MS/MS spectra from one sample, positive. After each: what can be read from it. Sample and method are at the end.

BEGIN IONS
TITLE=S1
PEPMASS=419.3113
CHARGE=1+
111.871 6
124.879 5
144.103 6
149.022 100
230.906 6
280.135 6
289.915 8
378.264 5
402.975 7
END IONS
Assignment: Likely formula C26H42O4 ([M+H]+, ion C26H43O4+). Class: Benzene and substituted derivatives. Retention 11.2 min.
Ranked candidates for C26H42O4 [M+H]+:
Diisononyl phthalate, CC(C)CCCCCCOC(=O)c1ccccc1C(=O)OCCCCCCC(C)C 18%
Octyl decyl phthalate, CCCCCCCCCCOC(=O)c1ccccc1C(=O)OCCCCCCCC 5%
2-O-(5-methylhexyl) 1-O-undecyl benzene-1,2-dicarboxylate, CCCCCCCCCCCOC(=O)c1ccccc1C(=O)OCCCCC(C)C 4%
2-O-butan-2-yl 1-O-tetradecyl benzene-1,2-dicarboxylate, CCCCCCCCCCCCCCOC(=O)c1ccccc1C(=O)OC(C)CC 4%
1-O-dodecyl 2-O-(4-methylpentyl) benzene-1,2-dicarboxylate, CCCCCCCCCCCCOC(=O)c1ccccc1C(=O)OCCCC(C)C 3%
something else 66%
Fragment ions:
149.022 = C8H5O3+

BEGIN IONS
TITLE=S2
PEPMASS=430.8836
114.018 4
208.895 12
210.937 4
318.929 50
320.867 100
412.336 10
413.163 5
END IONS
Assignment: Likely inorganic or metal-containing ion. This scan alone may not settle the call. Retention 10.1 min.

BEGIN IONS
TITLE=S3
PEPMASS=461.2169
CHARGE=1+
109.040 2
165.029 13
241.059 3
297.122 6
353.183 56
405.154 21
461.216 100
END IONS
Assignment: Losses from the precursor: C4H8 to 405.154. Ranked ion formulas (unconfirmed): C22H39O6P2+ 0.36. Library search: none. Retention 11.6 min.

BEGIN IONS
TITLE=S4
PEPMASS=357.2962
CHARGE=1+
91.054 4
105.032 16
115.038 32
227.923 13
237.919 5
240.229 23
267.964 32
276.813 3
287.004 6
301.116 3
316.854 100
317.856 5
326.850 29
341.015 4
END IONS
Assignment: Ion formula probably C21H41O4+. Some main peaks are unassigned, so the spectrum may be mixed. Retention 11.0 min.

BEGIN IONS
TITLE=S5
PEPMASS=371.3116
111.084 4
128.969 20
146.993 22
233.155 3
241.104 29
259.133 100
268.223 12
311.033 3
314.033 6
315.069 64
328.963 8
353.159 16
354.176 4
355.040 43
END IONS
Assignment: Ion formula probably C22H43O4+. This scan alone may not settle the call. Some main peaks are unassigned, so the spectrum may be mixed. Retention 11.3 min.

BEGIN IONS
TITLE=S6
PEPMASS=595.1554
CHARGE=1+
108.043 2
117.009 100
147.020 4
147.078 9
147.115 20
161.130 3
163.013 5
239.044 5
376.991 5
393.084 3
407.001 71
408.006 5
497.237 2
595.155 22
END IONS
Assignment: Low-mass fragments fit 147.115 C11H15+, 147.078 C10H11O+. Formula: undetermined. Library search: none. Retention 11.5 min.

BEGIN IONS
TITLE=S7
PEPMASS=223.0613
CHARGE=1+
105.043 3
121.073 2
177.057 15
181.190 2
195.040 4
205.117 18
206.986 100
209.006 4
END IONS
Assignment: Likely siloxane background ion. This scan alone may not settle the call. Retention 10.8 min.

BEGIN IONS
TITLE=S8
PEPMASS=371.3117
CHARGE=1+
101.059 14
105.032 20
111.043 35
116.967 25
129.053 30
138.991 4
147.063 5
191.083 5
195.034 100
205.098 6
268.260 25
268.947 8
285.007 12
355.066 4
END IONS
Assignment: Composition C22H43O4+; not identified further. Some main peaks are unassigned, so the spectrum may be mixed. Retention 10.2 min.

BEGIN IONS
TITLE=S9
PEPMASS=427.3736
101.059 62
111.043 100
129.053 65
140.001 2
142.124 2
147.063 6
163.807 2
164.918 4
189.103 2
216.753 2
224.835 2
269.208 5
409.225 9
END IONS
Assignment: Likely formula C26H50O4 ([M+H]+, ion C26H51O4+). Class: Fatty Acyls. Retention 10.1 min.
Ranked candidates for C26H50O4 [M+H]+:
bis(8-methylnonyl) hexanedioate, CC(C)CCCCCCCOC(=O)CCCCC(=O)OCCCCCCCC(C)C 21%
didecyl hexanedioate, CCCCCCCCCCOC(=O)CCCCC(=O)OCCCCCCCCCC 8%
bis(5-methyl-2-propan-2-ylhexyl) hexanedioate, CC(C)CCC(COC(=O)CCCCC(=O)OCC(CCC(C)C)C(C)C)C(C)C 3%
something else 68%
Fragment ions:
269.208 = C16H29O3+
147.063 = C6H11O4+
129.053 = C6H9O3+
111.043 = C6H7O2+
101.059 = C5H9O2+

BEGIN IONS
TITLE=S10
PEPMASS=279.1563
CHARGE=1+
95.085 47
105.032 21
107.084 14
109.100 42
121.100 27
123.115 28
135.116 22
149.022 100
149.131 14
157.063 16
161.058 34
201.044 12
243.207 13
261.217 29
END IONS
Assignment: Likely formula C16H22O4 ([M+H]+, ion C16H23O4+). Class: Benzene and substituted derivatives. Retention 11.6 min.
Ranked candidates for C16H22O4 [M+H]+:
Dibutyl phthalate, CCCCOC(=O)c1ccccc1C(=O)OCCCC 30%
Diisobutyl phthalate, CC(C)COC(=O)c1ccccc1C(=O)OCC(C)C 10%
MEHP, CCCCC(CC)COC(=O)c1ccccc1C(=O)O 4%
something else 56%
Fragment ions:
161.058 = C10H9O2+
149.131 = C11H17+
149.022 = C8H5O3+
135.116 = C10H15+
123.115 = C9H15+
121.100 = C9H13+
109.100 = C8H13+
107.084 = C8H11+
105.032 = C7H5O+
95.085 = C7H11+

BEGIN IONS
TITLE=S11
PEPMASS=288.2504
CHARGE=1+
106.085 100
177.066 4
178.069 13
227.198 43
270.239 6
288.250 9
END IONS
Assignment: Likely Lauryl diethanolamide, CCCCCCCCCCCC(=O)N(CCO)CCO or a close isomer (C16H33NO3, [M+H]+). Retention 10.6 min.
Ranked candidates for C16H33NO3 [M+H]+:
Lauryl diethanolamide, CCCCCCCCCCCC(=O)N(CCO)CCO 43%
something else 57%
Fragment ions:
288.250 = precursor
270.239 = C16H32NO2+ loss of H2O
227.198 = C14H27O2+ loss of C2H7NO
106.085 = C4H12NO2+

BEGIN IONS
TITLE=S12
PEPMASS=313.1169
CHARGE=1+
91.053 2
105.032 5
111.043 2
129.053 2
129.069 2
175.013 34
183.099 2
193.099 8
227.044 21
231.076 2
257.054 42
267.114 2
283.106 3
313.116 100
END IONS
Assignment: Losses from the precursor: C4H8 to 257.054. Low-mass fragments fit 129.069 C10H9+, 111.043 C6H7O2+. Ranked ion formulas (unconfirmed): C15H22O5P+ 0.49; C16H22ClO4+ 0.38; C20H18NaO2+ 0.08. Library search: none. Retention 10.6 min.

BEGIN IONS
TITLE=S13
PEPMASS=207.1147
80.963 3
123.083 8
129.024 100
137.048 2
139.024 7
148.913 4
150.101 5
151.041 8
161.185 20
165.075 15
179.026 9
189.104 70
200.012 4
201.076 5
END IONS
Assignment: Composition C16H15+; not identified further. This scan alone may not settle the call. Some main peaks are unassigned, so the spectrum may be mixed. Retention 11.8 min.

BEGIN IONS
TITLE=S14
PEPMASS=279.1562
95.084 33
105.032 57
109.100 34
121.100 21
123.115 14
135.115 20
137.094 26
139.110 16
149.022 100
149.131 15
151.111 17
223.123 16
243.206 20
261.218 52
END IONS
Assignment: Likely formula C16H22O4 ([M+H]+, ion C16H23O4+). Class: Benzene and substituted derivatives. Retention 10.5 min.
Ranked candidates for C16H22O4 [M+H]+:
Dibutyl phthalate, CCCCOC(=O)c1ccccc1C(=O)OCCCC 10%
Octyl hydrogen phthalate, CCCCCCCCOC(=O)c1ccccc1C(=O)O 3%
something else 87%
Fragment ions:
149.131 = C11H17+
149.022 = C8H5O3+
139.110 = C9H15O+
137.094 = C9H13O+
135.115 = C10H15+
123.115 = C9H15+
121.100 = C9H13+
109.100 = C8H13+
105.032 = C7H5O+
95.084 = C7H11+

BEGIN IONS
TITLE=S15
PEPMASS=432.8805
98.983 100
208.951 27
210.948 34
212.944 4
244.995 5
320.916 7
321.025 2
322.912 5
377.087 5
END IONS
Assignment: Likely inorganic or metal-containing ion. Retention 11.0 min.

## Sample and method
Sample origin: Homo sapiens
Instrument: LTQ Orbitrap Velos
Study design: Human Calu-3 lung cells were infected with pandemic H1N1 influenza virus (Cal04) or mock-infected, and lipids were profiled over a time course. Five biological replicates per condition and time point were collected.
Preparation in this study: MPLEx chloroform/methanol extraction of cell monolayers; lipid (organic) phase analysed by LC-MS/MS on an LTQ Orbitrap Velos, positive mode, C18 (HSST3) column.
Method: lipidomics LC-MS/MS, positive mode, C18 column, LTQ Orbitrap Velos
Time: 12 h
Strain: Calu-3
Material: cultured lung cells, lipid extract
Extract: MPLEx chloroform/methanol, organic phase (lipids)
Treatment: pandemic H1N1 influenza virus (Cal04)
Title: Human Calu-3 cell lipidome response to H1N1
